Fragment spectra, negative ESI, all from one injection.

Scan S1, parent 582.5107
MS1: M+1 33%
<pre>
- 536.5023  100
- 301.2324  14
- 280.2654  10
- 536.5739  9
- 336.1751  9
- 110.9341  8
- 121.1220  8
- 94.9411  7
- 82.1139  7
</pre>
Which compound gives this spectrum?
The ion is C35H68NO5-. A better scan would help confirm this. Eluted at 726 s. Energy setting: 25.

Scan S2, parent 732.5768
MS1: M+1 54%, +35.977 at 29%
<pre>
- 112.9846  100 C2F3O2-
</pre>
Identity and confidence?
A weak lead: Cer 40:2;O2, C40H77NO3, [M+CF3COO]-. This ion alone may not settle the call. (p = 0.62). Eluted at 731 s. Energy setting: 25.

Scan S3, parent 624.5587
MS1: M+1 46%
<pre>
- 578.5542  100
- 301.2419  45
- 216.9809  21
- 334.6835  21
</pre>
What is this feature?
The ion is C38H74NO5-. A better scan would help confirm this. Eluted at 719 s. Energy setting: 25.

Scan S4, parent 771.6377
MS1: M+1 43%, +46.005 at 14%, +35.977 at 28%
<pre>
- 771.6387  100 C44H88N2O6P- precursor
- 168.0424  19 C4H11NO4P-
- 78.9579  6
- 192.9034  1
</pre>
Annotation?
Probably SM 39:1;O2, C44H89N2O6P, as [M-H]-. (p = 0.72). Eluted at 716 s. Energy setting: 25.

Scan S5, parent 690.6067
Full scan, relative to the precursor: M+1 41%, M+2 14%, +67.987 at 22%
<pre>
- 644.5978  100 C42H78NO3- loss of CH2O2
- 388.3585  17 C26H46NO-
- 237.2222  6 C16H29O-
- 301.2065  6
- 614.5845  5
- 263.2381  5 C18H31O-
- 301.2401  4
- 362.3423  4 C24H44NO-
- 363.3297  3
- 436.8934  3
</pre>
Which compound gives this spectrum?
A weak lead: Cer 42:3;O2, C42H79NO3, [M+HCOO]-. (p = 0.58). Eluted at 729 s. Energy setting: 25.

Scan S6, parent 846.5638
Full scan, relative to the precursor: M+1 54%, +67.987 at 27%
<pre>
- 303.2328  100 C20H31O2-
- 778.5759  63 C45H81NO7P- loss of CHNaO2
- 800.6628  24
- 786.6540  20
- 492.3458  16
- 638.6105  11 C40H80NO4-
- 89.0233  8
- 101.0234  8 C4H5O3-
- 394.3699  8
- 259.2435  7 C19H31-
- 119.0341  5 C4H7O4-
- 474.3350  5
- 113.0235  5 C5H5O3-
- 301.2219  4
- 179.0547  3
- 281.2488  3
</pre>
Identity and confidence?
Probably PE O-40:5, C45H82NO7P, as [M-H+HCOONa]-. This ion alone may not settle the call. (p = 0.75). Eluted at 708 s. Energy setting: 25.

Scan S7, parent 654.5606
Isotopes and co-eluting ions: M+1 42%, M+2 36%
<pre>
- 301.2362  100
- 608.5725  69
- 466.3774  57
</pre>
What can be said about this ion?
The ion is C40H77ClNO3-. This ion alone may not settle the call. Some main peaks are unassigned, so the spectrum may be mixed. Eluted at 729 s. Energy setting: 25.

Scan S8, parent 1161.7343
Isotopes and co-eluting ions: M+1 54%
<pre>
- 152.9948  100 C3H6O5P-
- 1161.7318  78 C61H111O16P2- precursor
- 279.2330  27 C18H31O2-
- 433.2358  27 C21H38O7P-
- 78.9576  20
- 671.4680  18
- 255.2331  15 C16H31O2-
- 253.2175  14 C16H29O2-
- 281.2479  13 C18H33O2-
- 415.2260  12 C21H36O6P-
- 407.2205  11 C19H36O7P-
- 301.2187  10
- 391.2257  10 C19H36O6P-
- 697.4833  6
- 409.2395  6
- 695.4677  5
- 129.0818  5
- 389.2097  4 C19H34O6P-
</pre>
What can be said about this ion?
Best ion formula, uncertain: C61H111O16P2-. Likely class: Glycerophospholipids. (p = 0.59). Eluted at 702 s. Energy setting: 25.

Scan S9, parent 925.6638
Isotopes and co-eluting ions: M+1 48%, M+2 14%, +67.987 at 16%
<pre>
- 112.9846  100 C2H2NaO4-
- 797.6546  23 C46H90N2O6P-
</pre>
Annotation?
Best ion formula, uncertain: C49H95N2NaO10P-. This ion alone may not settle the call. (p = 0.73). Eluted at 724 s. Energy setting: 25.

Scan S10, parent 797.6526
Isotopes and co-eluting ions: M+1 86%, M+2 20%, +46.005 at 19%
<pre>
- 797.6547  100 C46H90N2O6P- precursor
- 168.0422  19 C4H11NO4P-
- 78.9579  6
- 765.4237  3
- 281.2482  1 C18H33O2-
</pre>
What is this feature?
Probably SM 41:2;O2, C46H91N2O6P, as [M-H]-. (p = 0.87). Eluted at 729 s. Energy setting: 25.

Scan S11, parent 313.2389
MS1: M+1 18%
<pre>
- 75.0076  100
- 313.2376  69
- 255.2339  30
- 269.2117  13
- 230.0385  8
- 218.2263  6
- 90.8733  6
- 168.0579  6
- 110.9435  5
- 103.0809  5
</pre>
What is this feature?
Ion C18H33O4-, likely [M-H]- of C18H34O4; structure open. Eluted at 713 s. Energy setting: 25.

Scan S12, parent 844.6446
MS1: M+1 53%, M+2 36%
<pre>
- 844.6444  100 C48H91ClNO8- precursor
- 808.6659  19 C48H90NO8- loss of HCl
- 798.6478  16
- 784.6365  15
- 646.6124  11 C42H80NO3-
- 226.9601  7 C5H4ClO8-
- 89.0234  6 C3H5O3-
- 618.5782  5
- 279.2320  5 C18H31O2-
- 101.0233  5
- 301.2278  5
- 119.0334  3
- 360.8327  3
- 113.0235  3 C5H5O3-
- 757.5632  3 C43H80ClNO7-•
- 725.4782  2
- 166.1701  2
- 150.9610  2
</pre>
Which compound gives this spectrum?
A weak lead: HexCer 42:2;O2, C48H91NO8, [M+Cl]-. (p = 0.52). Eluted at 735 s. Energy setting: 25.

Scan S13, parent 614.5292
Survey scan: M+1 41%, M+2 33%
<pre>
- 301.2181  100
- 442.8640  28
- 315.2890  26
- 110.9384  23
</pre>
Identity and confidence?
Probably Cer 37:1;O2, C37H73NO3, as [M+Cl]-. This ion alone may not settle the call. (p = 0.71). Eluted at 706 s. Energy setting: 25.

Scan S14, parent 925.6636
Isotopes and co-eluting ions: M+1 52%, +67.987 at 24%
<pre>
- 112.9846  100 C2H2NaO4-
- 797.6553  22 C46H90N2O6P-
- 301.2171  3
</pre>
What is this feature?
Best ion formula, uncertain: C49H95N2NaO10P-. This ion alone may not settle the call. (p = 0.64). Eluted at 731 s. Energy setting: 25.

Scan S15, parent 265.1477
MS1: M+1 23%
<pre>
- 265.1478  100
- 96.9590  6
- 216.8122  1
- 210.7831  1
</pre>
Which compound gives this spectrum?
Likely inorganic or metal-containing ion. A better scan would help confirm this. (p = 0.78). Eluted at 718 s. Energy setting: 25.

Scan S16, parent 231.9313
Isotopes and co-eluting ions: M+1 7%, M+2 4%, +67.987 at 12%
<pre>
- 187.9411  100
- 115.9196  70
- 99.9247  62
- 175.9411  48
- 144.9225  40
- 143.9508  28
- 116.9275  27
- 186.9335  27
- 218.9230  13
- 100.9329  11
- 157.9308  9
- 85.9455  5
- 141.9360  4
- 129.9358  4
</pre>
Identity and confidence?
Likely inorganic or metal-containing ion. (p = 0.80). Eluted at 697 s. Energy setting: 25.

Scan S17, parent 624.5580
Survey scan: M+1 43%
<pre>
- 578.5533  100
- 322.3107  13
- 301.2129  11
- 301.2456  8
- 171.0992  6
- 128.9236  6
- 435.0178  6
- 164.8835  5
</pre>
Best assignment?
The ion is C38H74NO5-. A better scan would help confirm this. Eluted at 711 s. Energy setting: 25.

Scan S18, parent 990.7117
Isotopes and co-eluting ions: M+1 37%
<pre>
- 944.7056  100 C52H98NO13- loss of CH2O2
- 990.7238  48
- 620.5964  27 C40H78NO3-
- 89.0230  22
- 303.2335  20 C20H31O2-
- 283.2632  20 C18H35O2-
- 782.6469  18
- 179.0550  17 C6H11O6-
- 101.0235  16 C4H5O3-
- 112.9846  15
- 230.0445  15
- 419.2554  15
- 161.0446  14 C6H9O5-
- 702.4887  13
- 113.0233  13
- 155.0316  10
- 985.6885  10
- 186.1300  10
</pre>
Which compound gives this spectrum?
Best ion formula, uncertain: C53H100NO15-. (p = 0.71). Eluted at 727 s. Energy setting: 25.

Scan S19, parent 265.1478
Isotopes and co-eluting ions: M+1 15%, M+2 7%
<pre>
- 265.1477  100 C12H25O4S- precursor
- 96.9590  6 HO4S-
- 122.9274  1
- 95.0042  1
- 110.9484  1
</pre>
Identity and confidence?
Best ion formula, uncertain: C12H25O4S-. (p = 0.51). Eluted at 706 s. Energy setting: 25.
Chance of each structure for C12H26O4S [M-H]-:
34% Dodecyl sulfate, CCCCCCCCCCCCOS(=O)(=O)O
66% not listed

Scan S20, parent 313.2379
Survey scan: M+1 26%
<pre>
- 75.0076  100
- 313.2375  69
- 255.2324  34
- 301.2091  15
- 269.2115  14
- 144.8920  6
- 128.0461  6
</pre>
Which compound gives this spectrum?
Ion C18H33O4-, likely [M-H]- of C18H34O4; structure open. Eluted at 737 s. Energy setting: 25.

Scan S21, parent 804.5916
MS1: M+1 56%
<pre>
- 804.5933  100 C47H83NO7P- precursor
- 303.2327  96 C20H31O2-
- 329.2483  85 C22H33O2-
- 281.2483  50 C18H33O2-
- 357.2800  45 C24H37O2-
- 744.5524  34
- 255.2327  18 C16H31O2-
- 518.3613  16 C27H53NO6P-
- 327.2332  13 C22H31O2-
- 492.3468  12 C25H51NO6P-
- 464.3121  7
- 259.2431  6 C19H31-
- 494.3616  6 C25H53NO6P-
- 285.2584  6 C21H33-
- 280.2364  5
- 283.2434  5 C21H31-
- 500.3488  5
- 279.2320  4 C18H31O2-
</pre>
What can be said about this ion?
Ion C47H83NO7P-, likely [M-H]- of C47H84NO7P; structure open. Likely class: Glycerophospholipids. (p = 0.74). Eluted at 708 s. Energy setting: 25.

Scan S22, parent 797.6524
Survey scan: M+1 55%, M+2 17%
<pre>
- 797.6544  100 C46H90N2O6P- precursor
- 168.0424  19 C4H11NO4P-
- 78.9579  6
- 765.4227  1
- 281.2493  1
</pre>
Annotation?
Probably SM 41:2;O2, C46H91N2O6P, as [M-H]-. (p = 0.88). Eluted at 721 s. Energy setting: 25.

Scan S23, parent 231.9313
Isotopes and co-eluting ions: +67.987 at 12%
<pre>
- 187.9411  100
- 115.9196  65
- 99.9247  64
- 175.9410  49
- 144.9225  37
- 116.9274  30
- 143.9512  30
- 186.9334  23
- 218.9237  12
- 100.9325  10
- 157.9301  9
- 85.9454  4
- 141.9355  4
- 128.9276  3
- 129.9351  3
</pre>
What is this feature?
Likely inorganic or metal-containing ion. (p = 0.80). Eluted at 705 s. Energy setting: 25.

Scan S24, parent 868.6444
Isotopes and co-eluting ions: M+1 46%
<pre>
- 303.2328  100 C20H31O2-
- 808.6230  70 C47H87NO7P- loss of C2H4O2
- 522.3929  15 C27H57NO6P-
- 259.2446  6
- 301.2109  6
- 504.3820  3
</pre>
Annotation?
Probably PC O-40:4, C48H90NO7P, as [M+HCOO]-. (p = 0.72). Eluted at 703 s. Energy setting: 25.

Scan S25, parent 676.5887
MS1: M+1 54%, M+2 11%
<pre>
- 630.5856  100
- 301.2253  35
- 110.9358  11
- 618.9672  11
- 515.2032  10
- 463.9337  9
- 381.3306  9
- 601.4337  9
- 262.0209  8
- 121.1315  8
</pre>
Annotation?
Best ion formula, uncertain: C42H78NO5-. Eluted at 727 s. Energy setting: 25.

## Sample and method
MS platform: Thermo Q Exactive Plus Orbitrap
Method: negative mode, reversed phase C18
Run type: pooled QC
This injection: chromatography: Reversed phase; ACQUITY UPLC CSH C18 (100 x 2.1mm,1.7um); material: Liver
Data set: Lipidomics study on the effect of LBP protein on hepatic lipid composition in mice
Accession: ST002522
